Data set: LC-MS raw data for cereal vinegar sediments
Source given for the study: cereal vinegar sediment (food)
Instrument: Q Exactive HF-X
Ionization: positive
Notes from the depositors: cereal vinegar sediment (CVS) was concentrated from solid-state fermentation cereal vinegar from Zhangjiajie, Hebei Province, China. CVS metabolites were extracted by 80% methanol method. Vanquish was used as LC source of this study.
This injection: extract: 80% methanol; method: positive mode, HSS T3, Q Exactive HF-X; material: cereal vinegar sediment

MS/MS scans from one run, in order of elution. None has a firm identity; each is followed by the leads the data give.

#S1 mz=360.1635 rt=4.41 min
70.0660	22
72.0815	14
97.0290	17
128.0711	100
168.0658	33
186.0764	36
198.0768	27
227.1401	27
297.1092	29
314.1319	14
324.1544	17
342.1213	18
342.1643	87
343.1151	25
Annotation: Small ions: 128.0711 C6H10NO2+, 97.0290 C5H5O2+, 72.0815 C4H10N+, 70.0660 C4H8N+. Commonly read as 70.0660 (proline immonium), though other structures fit.

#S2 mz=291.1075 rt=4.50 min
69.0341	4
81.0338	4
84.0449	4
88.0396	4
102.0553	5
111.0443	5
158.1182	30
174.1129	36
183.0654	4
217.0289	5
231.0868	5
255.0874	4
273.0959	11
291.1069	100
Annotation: Losses from the precursor: 2 H2O to 255.0874, C2H4O2 to 231.0868, C6H12O6 to 111.0443. Small ions: 111.0443 C6H7O2+, 102.0553 C4H8NO2+, 88.0396 C3H6NO2+, 84.0449 C4H6NO+, 81.0338 C5H5O+, 69.0341 C4H5O+.

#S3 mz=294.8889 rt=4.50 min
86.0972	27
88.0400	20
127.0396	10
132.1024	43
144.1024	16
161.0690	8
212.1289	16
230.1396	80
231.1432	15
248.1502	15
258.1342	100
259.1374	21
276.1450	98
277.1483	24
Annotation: Small ions: 88.0400 C3H6NO2+, 86.0972 C5H12N+. Commonly read as 86.0972 (leucine or isoleucine immonium), though other structures fit.

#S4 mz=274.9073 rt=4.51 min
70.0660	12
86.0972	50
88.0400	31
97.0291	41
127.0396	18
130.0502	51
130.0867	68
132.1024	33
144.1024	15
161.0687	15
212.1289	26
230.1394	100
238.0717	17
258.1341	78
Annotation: Small ions: 70.0660 C4H8N+.

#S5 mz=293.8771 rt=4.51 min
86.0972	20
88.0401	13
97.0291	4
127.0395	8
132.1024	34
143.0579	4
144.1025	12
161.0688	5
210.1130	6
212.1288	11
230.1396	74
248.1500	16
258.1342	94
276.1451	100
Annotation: Small ions: 88.0401 C3H6NO2+, 86.0972 C5H12N+. Commonly read as 86.0972 (leucine or isoleucine immonium), though other structures fit.

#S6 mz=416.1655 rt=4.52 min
70.0659	55	C4H8N+
141.1027	34	C7H13N2O+
159.0769	26	C6H11N2O3+
169.0976	54	C8H13N2O2+
212.0912	15
248.1244	18	C9H18N3O5+ (C8H8O4 lost)
269.1489	14
270.1462	17	C12H20N3O4+ (C5H6O5 lost)
284.1024	28	C12H16N2O6+•
290.1361	100	C11H20N3O6+ (C6H6O3 lost)
301.1504	14
318.1139	17
398.1557	19
416.1670	50	C17H26N3O9+ precursor
Annotation: Best ion formula, uncertain: C17H26N3O9+. This ion alone may not settle the call. (p = 0.88)

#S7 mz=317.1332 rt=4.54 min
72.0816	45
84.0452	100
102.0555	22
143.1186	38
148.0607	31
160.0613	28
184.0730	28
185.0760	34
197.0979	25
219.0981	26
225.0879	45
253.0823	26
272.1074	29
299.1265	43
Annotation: Candidate ion formulas, none certain: C13H21N2O7+ (67% of fragment height). Top candidate: [M+H]+ of C13H20N2O7. Assuming C13H21N2O7+: fragments: 253.0823 C11H13N2O5+, 225.0879 C10H13N2O4+, 219.0981 C8H15N2O5+, 160.0613 C6H10NO4+, 148.0607 C5H10NO4+, 143.1186 C7H15N2O+, 102.0555 C4H8NO2+, 84.0452 C4H6NO+, 72.0816 C4H10N+.

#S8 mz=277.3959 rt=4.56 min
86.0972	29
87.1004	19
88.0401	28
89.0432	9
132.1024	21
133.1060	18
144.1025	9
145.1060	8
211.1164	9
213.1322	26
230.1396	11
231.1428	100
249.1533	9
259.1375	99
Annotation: Not annotated.

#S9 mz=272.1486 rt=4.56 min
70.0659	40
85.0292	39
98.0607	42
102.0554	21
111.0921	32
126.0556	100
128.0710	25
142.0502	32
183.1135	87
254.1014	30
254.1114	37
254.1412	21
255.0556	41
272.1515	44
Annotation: Small ions: 142.0502 C6H8NO3+, 128.0710 C6H10NO2+, 126.0556 C6H8NO2+, 111.0921 C6H11N2+, 102.0554 C4H8NO2+, 98.0607 C5H8NO+, 85.0292 C4H5O2+, 70.0659 C4H8N+. Commonly read as 70.0659 (proline immonium), though other structures fit.

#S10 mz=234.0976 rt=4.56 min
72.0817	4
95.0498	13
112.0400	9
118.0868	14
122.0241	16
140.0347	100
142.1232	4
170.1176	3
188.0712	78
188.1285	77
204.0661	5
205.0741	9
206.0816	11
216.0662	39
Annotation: Small ions: 118.0868 C5H12NO2+, 112.0400 C5H6NO2+, 95.0498 C6H7O+.

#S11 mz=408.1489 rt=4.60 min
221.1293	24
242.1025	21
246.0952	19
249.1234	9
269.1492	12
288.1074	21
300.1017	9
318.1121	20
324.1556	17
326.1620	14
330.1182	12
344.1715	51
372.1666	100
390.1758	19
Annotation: No annotation.

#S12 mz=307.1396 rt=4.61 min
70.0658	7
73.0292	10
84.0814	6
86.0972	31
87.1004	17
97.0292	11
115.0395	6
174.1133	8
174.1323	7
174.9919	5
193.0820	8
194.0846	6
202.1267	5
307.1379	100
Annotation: Small ions: 174.1133 C8H16NO3+, 115.0395 C5H7O3+, 97.0292 C5H5O2+, 86.0972 C5H12N+, 84.0814 C5H10N+, 73.0292 C3H5O2+, 70.0658 C4H8N+. Commonly read as 86.0972 (leucine or isoleucine immonium), 84.0814 (lysine or pipecolate immonium), 70.0658 (proline immonium), though other structures fit.

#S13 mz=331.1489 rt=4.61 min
70.0660	19	C4H8N+
81.0343	19	C5H5O+
84.0816	22	C5H10N+
85.0293	18	C4H5O2+
97.0291	24	C5H5O2+
127.0392	15	C6H7O3+
129.1026	25	C6H13N2O+
134.0603	16	C8H8NO+ (C6H15NO6 lost)
152.0710	40	C8H10NO2+ (C6H13NO5 lost)
170.0817	90	C8H12NO3+ (C6H11NO4 lost)
285.1460	18	C13H21N2O5+ (CH2O2 lost)
295.1305	28	C14H19N2O5+ (2 H2O lost)
313.1410	90	C14H21N2O6+ (H2O lost)
331.1515	100	C14H23N2O7+ precursor
Annotation: Best ion formula, uncertain: C14H23N2O7+. (p = 0.56)

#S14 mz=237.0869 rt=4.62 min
70.0660	6	C4H8N+ (C7H5NO4 lost)
72.0816	6
74.0242	6	C2H4NO2+ (C9H9NO2 lost)
109.0289	12	C6H5O2+ (C5H8N2O2 lost)
110.0719	12
146.0605	100	C9H8NO+ (C2H5NO3 lost)
154.0504	6	C7H8NO3+ (C4H5NO lost)
164.0712	8	C9H10NO2+ (C2H3NO2 lost)
165.0548	6	C9H9O3+ (C2H4N2O lost)
166.0624	9
177.1028	6
192.0661	25	C10H10NO3+ (CH3NO lost)
192.1016	34
237.0895	49	C11H13N2O4+ precursor
Annotation: Ion C11H13N2O4+, likely [M+H]+ of C11H12N2O4; structure open. (p = 0.78)

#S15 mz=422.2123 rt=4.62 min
84.0816	15	C5H10N+
147.0765	18	C5H11N2O3+
194.1188	15	C11H16NO2+
196.1340	16	C11H18NO2+
225.0883	21	C10H13N2O4+ (C7H19NO5 lost)
230.1407	20	C11H20NO4+ (C6H12N2O5 lost)
241.1560	42	C12H21N2O3+ (C5H11NO6 lost)
255.0986	16
290.1365	15	C11H20N3O6+ (C6H12O3 lost)
333.1455	18	C17H21N2O5+ (H11NO4 lost)
338.1716	100	C16H24N3O5+ (CH8O4 lost)
338.2099	37
350.1715	17	C17H24N3O5+ (H8O4 lost)
368.1803	44
Annotation: Ion C17H32N3O9+, likely [M+H]+ of C17H31N3O9; structure open. (p = 0.81)

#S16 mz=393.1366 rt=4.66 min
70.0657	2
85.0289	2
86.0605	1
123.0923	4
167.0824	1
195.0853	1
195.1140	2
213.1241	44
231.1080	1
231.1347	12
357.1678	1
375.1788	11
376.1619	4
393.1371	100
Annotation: Small ions: 123.0923 C7H11N2+, 70.0657 C4H8N+.

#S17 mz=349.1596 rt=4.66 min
69.0339	26	C4H5O+
70.0656	27	C4H8N+
72.0812	27	C4H10N+
81.0342	71	C5H5O+
97.0287	26	C5H5O2+
127.0387	23	C6H7O3+
136.0756	33	C8H10NO+
137.0790	27
174.1129	100	C8H16NO3+ (C6H9NO5 lost)
216.0838	22
247.0410	63
265.1449	24
284.1143	61	C13H18NO6+ (CH7NO2 lost)
332.1310	28
Annotation: Best ion formula, uncertain: C14H25N2O8+. This ion alone may not settle the call. (p = 0.63)

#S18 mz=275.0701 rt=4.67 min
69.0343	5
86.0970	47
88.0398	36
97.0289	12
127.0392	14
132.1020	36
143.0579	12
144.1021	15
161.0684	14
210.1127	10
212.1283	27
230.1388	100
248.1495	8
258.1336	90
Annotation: Small ions: 127.0392 C6H7O3+, 97.0289 C5H5O2+, 88.0398 C3H6NO2+, 86.0970 C5H12N+, 69.0343 C4H5O+. Commonly read as 86.0970 (leucine or isoleucine immonium), though other structures fit.

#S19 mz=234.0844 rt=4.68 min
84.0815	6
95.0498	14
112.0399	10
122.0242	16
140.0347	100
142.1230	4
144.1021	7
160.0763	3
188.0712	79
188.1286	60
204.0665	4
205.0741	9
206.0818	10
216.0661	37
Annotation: Ion formula C9H13N3NaO3+; adduct and structure open. This ion alone may not settle the call. Much of the strong signal is not assigned to this ion.

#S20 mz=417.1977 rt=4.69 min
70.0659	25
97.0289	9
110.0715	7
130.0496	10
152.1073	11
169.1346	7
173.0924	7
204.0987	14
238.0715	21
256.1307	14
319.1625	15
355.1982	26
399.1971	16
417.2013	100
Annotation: Small ions: 173.0924 C7H13N2O3+, 169.1346 C9H17N2O+, 152.1073 C9H14NO+, 110.0715 C5H8N3+, 97.0289 C5H5O2+, 70.0659 C4H8N+. Commonly read as 110.0715 (histidine immonium), 70.0659 (proline immonium), though other structures fit.

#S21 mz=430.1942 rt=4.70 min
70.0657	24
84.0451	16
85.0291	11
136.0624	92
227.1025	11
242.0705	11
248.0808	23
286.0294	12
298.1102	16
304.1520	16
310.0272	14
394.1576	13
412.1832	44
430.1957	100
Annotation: Small ions: 136.0624 C5H6N5+, 85.0291 C4H5O2+, 84.0451 C4H6NO+, 70.0657 C4H8N+. Commonly read as 136.0624 (protonated adenine), 84.0451 (glutamate or glutamine fragment), 70.0657 (proline immonium), though other structures fit.

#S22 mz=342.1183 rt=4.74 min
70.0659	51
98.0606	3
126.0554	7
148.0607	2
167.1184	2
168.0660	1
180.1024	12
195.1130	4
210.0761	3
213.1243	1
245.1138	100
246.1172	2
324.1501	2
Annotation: Small ions: 126.0554 C6H8NO2+, 70.0659 C4H8N+. Commonly read as 70.0659 (proline immonium), though other structures fit.

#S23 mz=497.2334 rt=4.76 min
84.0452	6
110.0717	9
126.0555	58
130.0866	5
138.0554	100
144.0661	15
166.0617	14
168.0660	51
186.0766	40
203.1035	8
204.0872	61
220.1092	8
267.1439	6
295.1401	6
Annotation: Small ions: 168.0660 C8H10NO3+, 144.0661 C6H10NO3+, 138.0554 C7H8NO2+, 126.0555 C6H8NO2+, 110.0717 C5H8N3+, 84.0452 C4H6NO+.

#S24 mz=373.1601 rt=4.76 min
70.0660	36	C4H8N+
86.0973	16	C5H12N+
96.0451	17	C5H6NO+
161.0605	27	C10H9O2+
164.1076	100	C10H14NO+
194.1181	19	C11H16NO2+ (C5H9NO6 lost)
196.1337	30	C11H18NO2+ (C5H7NO6 lost)
202.0718	19	C8H12NO5+ (C8H13NO3 lost)
212.0561	22	C9H10NO5+ (C7H15NO3 lost)
212.1287	43	C11H18NO3+ (C5H7NO5 lost)
245.1136	41	C10H17N2O5+ (C6H8O3 lost)
325.1405	86	C15H21N2O6+ (CH4O2 lost)
355.1554	25
373.1622	71	C16H25N2O8+ precursor
Annotation: Best ion formula, uncertain: C16H25N2O8+. (p = 0.72)

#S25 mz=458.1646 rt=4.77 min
182.0818	45	C9H12NO3+
186.0763	33	C8H12NO4+
258.1348	30	C12H20NO5+
259.1372	24	C19H17N+•
260.1389	25
276.1445	37	C12H22NO6+ (C8H6O5 lost)
277.1488	34
278.1497	45
280.1186	38	C14H18NO5+ (C6H10O6 lost)
296.1001	71
308.1137	70	C15H18NO6+ (C5H10O5 lost)
326.1248	100	C15H20NO7+ (C5H8O4 lost)
440.1587	25	C20H26NO10+ (H2O lost)
458.1704	72	C20H28NO11+ precursor
Annotation: Ion C20H28NO11+, likely [M+H]+ of C20H27NO11; structure open. (p = 0.83)

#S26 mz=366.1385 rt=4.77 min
96.0452	43	C5H6NO+
204.0872	12	C8H14NO5+ (C6H10O5 lost)
214.1081	17	C10H16NO4+ (C4H8O6 lost)
232.1189	12	C10H18NO5+ (C4H6O5 lost)
244.1187	75	C11H18NO5+ (C3H6O5 lost)
258.0767	11
260.1139	34	C11H18NO6+ (C3H6O4 lost)
261.1213	19
262.1286	20
276.0875	100	C14H14NO5+ (H10O5 lost)
278.1245	14	C11H20NO7+ (C3H4O3 lost)
288.1102	15
348.1172	17
348.1697	12
Annotation: Best ion formula, uncertain: C14H24NO10+. (p = 0.89)

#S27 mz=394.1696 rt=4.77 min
70.0658	23	C4H8N+
97.0292	24	C5H5O2+
98.0611	23	C5H8NO+
110.0718	40
130.0500	19	C5H8NO3+
130.0868	25	C6H12NO2+
154.0869	36	C8H12NO2+
166.0532	19
190.0531	23
268.1185	72	C13H18NO5+ (C3H10O5 lost)
273.1353	22	C13H21O6+ (C3H7NO4 lost)
291.1468	56
358.1504	38	C16H24NO8+ (2 H2O lost)
376.1604	100
Annotation: Ion formula C16H28NO10+; adduct and structure open. (p = 0.99)

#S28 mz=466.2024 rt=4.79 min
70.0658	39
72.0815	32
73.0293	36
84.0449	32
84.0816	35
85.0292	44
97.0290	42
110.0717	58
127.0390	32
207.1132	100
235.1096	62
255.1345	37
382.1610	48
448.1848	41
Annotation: Candidate ion formulas, none certain: C18H32N3O11+ (86% of fragment height). Top candidate: [M+H]+ of C18H31N3O11. Assuming C18H32N3O11+: assigned ions: 255.1345 C12H19N2O4+, 235.1096 C12H15N2O3+, 207.1132 C11H15N2O2+, 127.0390 C6H7O3+, 110.0717 C5H8N3+, 97.0290 C5H5O2+, 85.0292 C4H5O2+, 84.0816 C5H10N+, 84.0449 C4H6NO+, 73.0293 C3H5O2+, 72.0815 C4H10N+, 70.0658 C4H8N+.

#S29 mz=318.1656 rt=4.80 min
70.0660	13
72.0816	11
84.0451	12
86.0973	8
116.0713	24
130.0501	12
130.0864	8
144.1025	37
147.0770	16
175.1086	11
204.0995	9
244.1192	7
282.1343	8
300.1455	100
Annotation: Small ions: 147.0770 C5H11N2O3+, 144.1025 C7H14NO2+, 130.0864 C6H12NO2+, 130.0501 C5H8NO3+, 116.0713 C5H10NO2+, 86.0973 C5H12N+, 84.0451 C4H6NO+, 72.0816 C4H10N+, 70.0660 C4H8N+.
